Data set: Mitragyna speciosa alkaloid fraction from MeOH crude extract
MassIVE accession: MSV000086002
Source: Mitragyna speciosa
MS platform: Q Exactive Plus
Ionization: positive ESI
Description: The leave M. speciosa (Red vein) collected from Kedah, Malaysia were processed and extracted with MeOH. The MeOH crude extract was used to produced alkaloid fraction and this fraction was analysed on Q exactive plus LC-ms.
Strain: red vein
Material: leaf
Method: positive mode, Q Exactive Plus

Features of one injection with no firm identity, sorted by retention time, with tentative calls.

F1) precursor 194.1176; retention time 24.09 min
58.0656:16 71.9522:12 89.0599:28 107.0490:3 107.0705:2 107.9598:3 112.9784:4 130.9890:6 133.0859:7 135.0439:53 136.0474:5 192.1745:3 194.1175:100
Ion formula probably C11H16NO2+. This spectrum alone may not be enough to confirm it. Estimated probability 0.84.
Candidates, with the chance of each: (3-carboxyphenyl)methyl-trimethylazanium, C[N+](C)(C)Cc1cccc(C(=O)O)c1 as [M]+: 0.16 | (4-carboxyphenyl)methyl-trimethylazanium, C[N+](C)(C)Cc1ccc(C(=O)O)cc1 as [M]+: 0.12 | 1,3-Benzodioxolylbutanamine, CCC(N)Cc1ccc2c(c1)OCO2 as [M+H]+: 0.08 | not listed: 0.64
Peaks: 194.1175 C11H16NO2+ (precursor) | 135.0439 C8H7O2+ (C3H9N lost) | 107.0490 C7H7O+ (C4H9NO lost) | 58.0656 C3H8N+

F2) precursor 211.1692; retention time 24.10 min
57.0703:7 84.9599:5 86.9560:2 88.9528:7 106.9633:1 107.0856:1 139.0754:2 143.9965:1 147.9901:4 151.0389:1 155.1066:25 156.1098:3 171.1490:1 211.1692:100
Likely formula C13H22O2 ([M+H]+, ion C13H23O2+). Estimated probability 0.75.
Peaks: 211.1692 C13H23O2+ (precursor) | 155.1066 C9H15O2+ (C4H8 lost) | 139.0754 C8H11O2+ (C5H12 lost) | 107.0856 C8H11+ | 57.0703 C4H9+

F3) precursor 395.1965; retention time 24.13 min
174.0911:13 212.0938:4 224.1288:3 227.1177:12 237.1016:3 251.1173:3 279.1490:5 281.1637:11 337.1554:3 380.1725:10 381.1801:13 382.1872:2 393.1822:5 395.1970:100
Likely formula C23H26N2O4 ([M+H]+, ion C23H27N2O4+). Estimated probability 0.87.
Peaks: 395.1970 C23H27N2O4+ (precursor) | 382.1872 C22H26N2O4+• | 381.1801 C22H25N2O4+ (CH2 lost) | 380.1725 C22H24N2O4+• | 337.1554 C20H21N2O3+ (C3H6O lost) | 281.1637 C18H21N2O+ | 279.1490 C18H19N2O+ | 251.1173 C16H15N2O+ | 237.1016 C15H13N2O+ | 227.1177 C14H15N2O+ | 224.1288 C12H18NO3+ | 212.0938 C13H12N2O+• | 174.0911 C11H12NO+

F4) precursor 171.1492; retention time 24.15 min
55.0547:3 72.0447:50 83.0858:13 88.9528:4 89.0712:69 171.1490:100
Likely formula C9H18N2O ([M+H]+, ion C9H19N2O+). Estimated probability 0.89.
Candidates for C9H18N2O [M+H]+, with the chance of each: 3-Cyclohexyl-1,1-dimethylurea, CN(C)C(=O)NC1CCCCC1: 0.14 | not listed: 0.86
Peaks: 171.1490 C9H19N2O+ (precursor) | 89.0712 C3H9N2O+ (C6H10 lost) | 83.0858 C6H11+ (C3H8N2O lost) | 72.0447 C3H6NO+ (C6H13N lost) | 55.0547 C4H7+

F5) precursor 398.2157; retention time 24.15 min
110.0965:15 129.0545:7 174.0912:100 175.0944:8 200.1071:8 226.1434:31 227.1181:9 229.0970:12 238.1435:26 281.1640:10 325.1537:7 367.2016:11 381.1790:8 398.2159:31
Likely formula C23H28N2O4 ([M+H]+, ion C23H29N2O4+). What was isolated is the M+1 isotope of that ion. Estimated probability 0.79.

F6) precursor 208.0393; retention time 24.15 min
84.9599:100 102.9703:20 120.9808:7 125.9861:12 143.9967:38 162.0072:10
Likely calcium adduct ion: CaC7H10N3O2+. Estimated probability 0.80.

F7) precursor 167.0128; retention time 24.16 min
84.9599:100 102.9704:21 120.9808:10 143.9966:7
Likely inorganic or metal-containing ion. Estimated probability 0.80.

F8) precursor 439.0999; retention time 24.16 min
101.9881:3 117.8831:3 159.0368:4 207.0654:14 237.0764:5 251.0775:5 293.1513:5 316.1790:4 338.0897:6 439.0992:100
Ion formula probably C21H20NaO9+.

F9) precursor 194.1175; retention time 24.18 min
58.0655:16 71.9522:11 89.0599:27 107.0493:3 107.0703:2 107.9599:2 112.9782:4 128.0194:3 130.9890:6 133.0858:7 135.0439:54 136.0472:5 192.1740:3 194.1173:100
Ion formula probably C11H16NO2+. This spectrum alone may not be enough to confirm it. Estimated probability 0.84.
Candidates, with the chance of each: (3-carboxyphenyl)methyl-trimethylazanium, C[N+](C)(C)Cc1cccc(C(=O)O)c1 as [M]+: 0.16 | (4-carboxyphenyl)methyl-trimethylazanium, C[N+](C)(C)Cc1ccc(C(=O)O)cc1 as [M]+: 0.12 | 1,3-Benzodioxolylbutanamine, CCC(N)Cc1ccc2c(c1)OCO2 as [M+H]+: 0.08 | not listed: 0.64
Peaks: 194.1173 C11H16NO2+ (precursor) | 135.0439 C8H7O2+ (C3H9N lost) | 107.0493 C7H7O+ (C4H9NO lost) | 58.0655 C3H8N+

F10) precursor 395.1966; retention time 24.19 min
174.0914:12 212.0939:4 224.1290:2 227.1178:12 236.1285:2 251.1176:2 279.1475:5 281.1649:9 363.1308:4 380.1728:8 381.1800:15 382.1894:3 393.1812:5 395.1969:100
Likely formula C23H26N2O4 ([M+H]+, ion C23H27N2O4+). Estimated probability 0.87.
Peaks: 395.1969 C23H27N2O4+ (precursor) | 382.1894 C22H26N2O4+• | 381.1800 C22H25N2O4+ (CH2 lost) | 380.1728 C22H24N2O4+• | 281.1649 C18H21N2O+ | 279.1475 C15H21NO4+• | 251.1176 C16H15N2O+ | 236.1285 C13H18NO3+ | 227.1178 C14H15N2O+ | 224.1290 C12H18NO3+ | 212.0939 C13H12N2O+• | 174.0914 C11H12NO+

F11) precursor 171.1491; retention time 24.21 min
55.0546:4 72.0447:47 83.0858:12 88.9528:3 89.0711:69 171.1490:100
Likely formula C9H18N2O ([M+H]+, ion C9H19N2O+). Estimated probability 0.89.
Candidates for C9H18N2O [M+H]+, with the chance of each: 3-Cyclohexyl-1,1-dimethylurea, CN(C)C(=O)NC1CCCCC1: 0.14 | not listed: 0.86
Peaks: 171.1490 C9H19N2O+ (precursor) | 89.0711 C3H9N2O+ (C6H10 lost) | 83.0858 C6H11+ (C3H8N2O lost) | 72.0447 C3H6NO+ (C6H13N lost) | 55.0546 C4H7+

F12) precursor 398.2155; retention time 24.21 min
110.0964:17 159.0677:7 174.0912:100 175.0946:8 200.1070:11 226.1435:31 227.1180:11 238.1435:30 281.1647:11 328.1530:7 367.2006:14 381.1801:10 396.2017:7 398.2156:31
Likely formula C23H28N2O4 ([M+H]+, ion C23H29N2O4+). What was isolated is the M+1 isotope of that ion. Estimated probability 0.84.

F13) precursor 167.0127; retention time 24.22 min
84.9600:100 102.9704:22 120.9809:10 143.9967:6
Likely inorganic or metal-containing ion. Estimated probability 0.80.

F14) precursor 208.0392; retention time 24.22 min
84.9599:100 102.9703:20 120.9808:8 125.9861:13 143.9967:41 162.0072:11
Likely calcium adduct ion: CaC7H10N3O2+. Estimated probability 0.80.

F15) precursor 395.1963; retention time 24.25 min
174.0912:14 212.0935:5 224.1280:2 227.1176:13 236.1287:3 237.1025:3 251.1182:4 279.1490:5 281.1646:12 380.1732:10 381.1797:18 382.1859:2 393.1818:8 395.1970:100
Likely formula C23H26N2O4 ([M+H]+, ion C23H27N2O4+). Estimated probability 0.86.
Peaks: 395.1970 C23H27N2O4+ (precursor) | 381.1797 C22H25N2O4+ (CH2 lost) | 380.1732 C22H24N2O4+• | 281.1646 C18H21N2O+ | 279.1490 C18H19N2O+ | 251.1182 C16H15N2O+ | 237.1025 C15H13N2O+ | 236.1287 C13H18NO3+ | 227.1176 C14H15N2O+ | 224.1280 C12H18NO3+ | 212.0935 C13H12N2O+• | 174.0912 C11H12NO+

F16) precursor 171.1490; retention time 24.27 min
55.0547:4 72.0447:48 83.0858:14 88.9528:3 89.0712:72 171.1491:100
Likely formula C9H18N2O ([M+H]+, ion C9H19N2O+). Estimated probability 0.90.
Candidates for C9H18N2O [M+H]+, with the chance of each: 3-Cyclohexyl-1,1-dimethylurea, CN(C)C(=O)NC1CCCCC1: 0.14 | not listed: 0.86
Peaks: 171.1491 C9H19N2O+ (precursor) | 89.0712 C3H9N2O+ (C6H10 lost) | 83.0858 C6H11+ (C3H8N2O lost) | 72.0447 C3H6NO+ (C6H13N lost) | 55.0547 C4H7+

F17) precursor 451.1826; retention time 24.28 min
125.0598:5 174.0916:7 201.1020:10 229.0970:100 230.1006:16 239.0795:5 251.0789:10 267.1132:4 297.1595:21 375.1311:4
Formula candidates: C20H27N4O8+, score 0.12. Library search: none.

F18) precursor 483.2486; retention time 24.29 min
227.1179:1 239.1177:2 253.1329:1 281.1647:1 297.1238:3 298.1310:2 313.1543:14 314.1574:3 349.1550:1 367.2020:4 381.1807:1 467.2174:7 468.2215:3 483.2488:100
Ion formula probably C27H35N2O6+. Estimated probability 0.65.
Peaks: 483.2488 C27H35N2O6+ (precursor) | 467.2174 C26H31N2O6+ (CH4 lost) | 381.1807 C22H25N2O4+ | 367.2020 C22H27N2O3+ | 349.1550 C21H21N2O3+ | 313.1543 C18H21N2O3+ | 298.1310 C17H18N2O3+• | 297.1238 C17H17N2O3+ | 281.1647 C18H21N2O+ | 253.1329 C16H17N2O+ | 239.1177 C15H15N2O+ | 227.1179 C14H15N2O+

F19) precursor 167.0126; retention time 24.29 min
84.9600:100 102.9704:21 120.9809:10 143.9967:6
Likely inorganic or metal-containing ion. Estimated probability 0.80.

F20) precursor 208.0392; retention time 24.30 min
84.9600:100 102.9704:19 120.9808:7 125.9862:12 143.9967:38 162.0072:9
Likely calcium adduct ion: CaC7H10N3O2+. Estimated probability 0.80.

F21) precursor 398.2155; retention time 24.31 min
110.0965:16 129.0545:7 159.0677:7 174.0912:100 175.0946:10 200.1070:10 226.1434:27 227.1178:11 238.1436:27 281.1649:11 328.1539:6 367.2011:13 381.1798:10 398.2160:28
Likely formula C23H28N2O4 ([M+H]+, ion C23H29N2O4+). What was isolated is the M+1 isotope of that ion. Estimated probability 0.84.

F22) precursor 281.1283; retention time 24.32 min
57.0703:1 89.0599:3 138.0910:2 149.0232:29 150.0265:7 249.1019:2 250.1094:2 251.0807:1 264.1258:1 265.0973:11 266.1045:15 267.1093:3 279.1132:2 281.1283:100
Ion formula probably C17H17N2O2+.

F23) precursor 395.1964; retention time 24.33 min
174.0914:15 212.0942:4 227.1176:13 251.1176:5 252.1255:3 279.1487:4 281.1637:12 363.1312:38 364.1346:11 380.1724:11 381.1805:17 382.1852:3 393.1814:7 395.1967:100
Likely formula C23H26N2O4 ([M+H]+, ion C23H27N2O4+). Estimated probability 0.85.
Peaks: 395.1967 C23H27N2O4+ (precursor) | 381.1805 C22H25N2O4+ (CH2 lost) | 380.1724 C22H24N2O4+• | 281.1637 C18H21N2O+ | 279.1487 C18H19N2O+ | 251.1176 C16H15N2O+ | 227.1176 C14H15N2O+ | 212.0942 C13H12N2O+• | 174.0914 C11H12NO+

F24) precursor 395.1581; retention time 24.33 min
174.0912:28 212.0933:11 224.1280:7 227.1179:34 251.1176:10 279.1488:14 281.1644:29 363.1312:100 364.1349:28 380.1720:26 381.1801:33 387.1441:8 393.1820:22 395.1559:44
Ion formula probably C20H24N2NaO5+. Estimated probability 0.52.
Peaks: 395.1559 C20H24N2NaO5+ (precursor) | 363.1312 C19H20N2NaO4+ (CH4O lost) | 281.1644 C18H21N2O+ | 279.1488 C18H19N2O+ | 251.1176 C16H15N2O+ | 227.1179 C14H15N2O+ | 224.1280 C12H18NO3+ | 174.0912 C11H12NO+

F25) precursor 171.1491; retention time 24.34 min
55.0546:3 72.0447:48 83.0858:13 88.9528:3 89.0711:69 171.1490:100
Likely formula C9H18N2O ([M+H]+, ion C9H19N2O+). Estimated probability 0.89.
Candidates for C9H18N2O [M+H]+, with the chance of each: 3-Cyclohexyl-1,1-dimethylurea, CN(C)C(=O)NC1CCCCC1: 0.14 | not listed: 0.86
Peaks: 171.1490 C9H19N2O+ (precursor) | 89.0711 C3H9N2O+ (C6H10 lost) | 83.0858 C6H11+ (C3H8N2O lost) | 72.0447 C3H6NO+ (C6H13N lost) | 55.0546 C4H7+

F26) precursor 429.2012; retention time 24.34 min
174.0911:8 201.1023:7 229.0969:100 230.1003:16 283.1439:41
Mass differences fit C6H10O4 to 283.1439. No formula scored well. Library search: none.

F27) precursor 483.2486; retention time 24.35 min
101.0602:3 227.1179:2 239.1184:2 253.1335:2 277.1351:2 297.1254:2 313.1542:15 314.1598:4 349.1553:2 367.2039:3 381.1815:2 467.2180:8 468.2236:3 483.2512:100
Ion formula probably C27H35N2O6+. Estimated probability 0.65.
Peaks: 483.2512 C27H35N2O6+ (precursor) | 467.2180 C26H31N2O6+ (CH4 lost) | 381.1815 C22H25N2O4+ | 367.2039 C22H27N2O3+ | 349.1553 C21H21N2O3+ | 313.1542 C18H21N2O3+ | 277.1351 C18H17N2O+ | 253.1335 C16H17N2O+ | 239.1184 C15H15N2O+ | 227.1179 C14H15N2O+ | 101.0602 C5H9O2+

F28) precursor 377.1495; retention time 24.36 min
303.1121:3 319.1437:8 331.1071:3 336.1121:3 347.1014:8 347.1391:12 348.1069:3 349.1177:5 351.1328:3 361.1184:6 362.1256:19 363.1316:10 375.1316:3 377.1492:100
Mass differences fit C2H4 to 349.1177, CH2O to 347.1391, C2H6O to 331.1071. No formula scored well. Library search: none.

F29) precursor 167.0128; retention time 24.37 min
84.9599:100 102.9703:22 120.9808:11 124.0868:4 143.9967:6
Likely inorganic or metal-containing ion. Estimated probability 0.80.
